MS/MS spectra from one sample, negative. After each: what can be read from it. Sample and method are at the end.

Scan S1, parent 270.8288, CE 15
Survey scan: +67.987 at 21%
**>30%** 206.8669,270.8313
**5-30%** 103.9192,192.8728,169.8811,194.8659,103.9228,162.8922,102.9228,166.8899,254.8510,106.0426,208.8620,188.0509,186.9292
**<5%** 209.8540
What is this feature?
Tentative composition C3H2Cl3O2S3-. Estimated probability 0.64. Retention 860 s.
Annotated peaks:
  166.8899 CH2Cl3OS-
  194.8659 C2H2Cl3S2- (loss of CO2S)
  206.8669 C3H2Cl3S2- (loss of O2S)
  270.8313 C3H2Cl3O2S3- precursor

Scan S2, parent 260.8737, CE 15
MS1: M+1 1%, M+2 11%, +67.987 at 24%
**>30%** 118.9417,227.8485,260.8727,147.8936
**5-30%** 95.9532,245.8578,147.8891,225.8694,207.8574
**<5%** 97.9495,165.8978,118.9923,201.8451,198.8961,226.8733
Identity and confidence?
Likely inorganic or metal-containing ion. Estimated probability 0.80. Retention 886 s.

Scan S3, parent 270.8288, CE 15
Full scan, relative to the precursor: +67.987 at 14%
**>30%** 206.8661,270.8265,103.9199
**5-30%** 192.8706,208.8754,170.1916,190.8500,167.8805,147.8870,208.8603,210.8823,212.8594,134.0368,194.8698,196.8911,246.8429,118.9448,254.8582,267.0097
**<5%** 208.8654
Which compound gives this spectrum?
Tentative composition C3H2Cl3O2S3-. Estimated probability 0.73. Retention 868 s.
Annotated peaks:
  192.8706 C2Cl3O2S- (loss of CH2S2)
  206.8661 C3H2Cl3S2- (loss of O2S)
  270.8265 C3H2Cl3O2S3- precursor

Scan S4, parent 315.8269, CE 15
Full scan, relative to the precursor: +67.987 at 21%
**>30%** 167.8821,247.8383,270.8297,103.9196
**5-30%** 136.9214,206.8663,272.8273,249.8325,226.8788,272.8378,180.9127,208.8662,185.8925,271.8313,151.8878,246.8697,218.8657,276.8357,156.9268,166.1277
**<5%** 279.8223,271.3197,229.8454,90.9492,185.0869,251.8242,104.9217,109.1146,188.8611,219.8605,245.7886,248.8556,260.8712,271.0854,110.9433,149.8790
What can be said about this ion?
Likely inorganic or metal-containing ion. This scan alone may not settle the call. Estimated probability 0.77. Retention 863 s.

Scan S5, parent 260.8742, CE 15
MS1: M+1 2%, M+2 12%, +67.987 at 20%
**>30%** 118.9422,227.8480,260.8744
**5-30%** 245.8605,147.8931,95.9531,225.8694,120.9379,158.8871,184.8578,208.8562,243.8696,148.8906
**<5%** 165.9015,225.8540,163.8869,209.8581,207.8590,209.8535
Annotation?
Likely inorganic or metal-containing ion. Estimated probability 0.80. Retention 892 s.

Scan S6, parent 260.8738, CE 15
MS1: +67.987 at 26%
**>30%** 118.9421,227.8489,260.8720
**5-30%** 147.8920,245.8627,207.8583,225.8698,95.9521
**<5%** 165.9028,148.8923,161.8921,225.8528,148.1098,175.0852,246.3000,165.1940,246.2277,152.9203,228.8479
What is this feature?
Likely inorganic or metal-containing ion. Estimated probability 0.80. Retention 869 s.

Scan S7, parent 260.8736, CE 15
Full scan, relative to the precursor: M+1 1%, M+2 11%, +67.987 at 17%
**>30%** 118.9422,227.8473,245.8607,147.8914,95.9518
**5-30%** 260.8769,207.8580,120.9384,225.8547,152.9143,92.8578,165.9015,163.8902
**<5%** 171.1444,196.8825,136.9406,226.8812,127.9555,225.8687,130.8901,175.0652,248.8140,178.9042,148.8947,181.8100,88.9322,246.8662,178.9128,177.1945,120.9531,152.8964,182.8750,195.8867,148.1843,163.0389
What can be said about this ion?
Likely inorganic or metal-containing ion. Estimated probability 0.80. Retention 861 s.

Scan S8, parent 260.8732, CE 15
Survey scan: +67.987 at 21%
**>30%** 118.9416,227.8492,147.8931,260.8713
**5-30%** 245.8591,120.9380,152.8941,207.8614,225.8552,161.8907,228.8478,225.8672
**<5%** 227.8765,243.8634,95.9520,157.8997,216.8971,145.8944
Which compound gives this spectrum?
Likely inorganic or metal-containing ion. Estimated probability 0.80. Retention 845 s.

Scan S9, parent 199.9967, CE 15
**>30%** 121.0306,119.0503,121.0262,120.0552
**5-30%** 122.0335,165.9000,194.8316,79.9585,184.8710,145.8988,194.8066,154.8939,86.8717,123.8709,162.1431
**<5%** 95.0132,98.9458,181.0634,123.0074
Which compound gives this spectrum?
Likely multiply charged ion. Another ion of the same compound would help confirm this. Estimated probability 0.90. Retention 830 s.

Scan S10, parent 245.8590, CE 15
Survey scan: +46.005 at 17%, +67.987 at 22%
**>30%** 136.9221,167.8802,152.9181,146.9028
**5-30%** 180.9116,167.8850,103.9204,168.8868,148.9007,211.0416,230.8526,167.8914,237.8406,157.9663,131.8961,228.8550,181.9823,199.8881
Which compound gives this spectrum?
Likely inorganic or metal-containing ion. This scan alone may not settle the call. Estimated probability 0.78. Retention 831 s.

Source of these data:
MS platform: Waters SYNAPT G2-S
